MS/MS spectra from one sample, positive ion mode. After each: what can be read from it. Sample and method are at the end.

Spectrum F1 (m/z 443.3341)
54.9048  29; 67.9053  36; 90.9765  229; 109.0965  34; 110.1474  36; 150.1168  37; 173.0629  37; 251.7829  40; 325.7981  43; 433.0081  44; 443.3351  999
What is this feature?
Ion formula C23H48NaO6+; adduct and structure open. This ion alone may not settle the call. Retention 7.2 min.

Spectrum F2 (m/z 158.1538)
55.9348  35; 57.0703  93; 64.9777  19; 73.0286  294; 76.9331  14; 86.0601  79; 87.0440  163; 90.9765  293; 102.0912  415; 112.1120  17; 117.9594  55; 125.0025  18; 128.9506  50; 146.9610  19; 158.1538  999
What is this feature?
Tentative composition C9H20NO+. Retention 7.1 min.

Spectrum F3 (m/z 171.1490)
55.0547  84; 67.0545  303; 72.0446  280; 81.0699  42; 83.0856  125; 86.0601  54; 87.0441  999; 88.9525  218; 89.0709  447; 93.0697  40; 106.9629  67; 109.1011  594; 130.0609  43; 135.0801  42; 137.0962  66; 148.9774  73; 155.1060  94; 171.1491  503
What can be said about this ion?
Likely formula C9H18N2O ([M+H]+, ion C9H19N2O+). A better scan would help confirm this. (p = 0.81). Retention 7.1 min.
Structure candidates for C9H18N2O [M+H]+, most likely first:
  0.15 3-Cyclohexyl-1,1-dimethylurea, CN(C)C(=O)NC1CCCCC1
  0.85 none of these
Peaks:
  55.0547 C4H7+
  67.0545 C5H7+
  72.0446 C3H6NO+ (loss of C6H13N)
  81.0699 C6H9+ (loss of C3H10N2O)
  83.0856 C6H11+ (loss of C3H8N2O)
  86.0601 C4H8NO+ (loss of C5H11N)
  89.0709 C3H9N2O+ (loss of C6H10)
  109.1011 C8H13+ (loss of CH6N2O)
  171.1491 C9H19N2O+ precursor

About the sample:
Acquired on: Q Exactive
Run type: blank
Dataset: SEED - Fpr1
Repository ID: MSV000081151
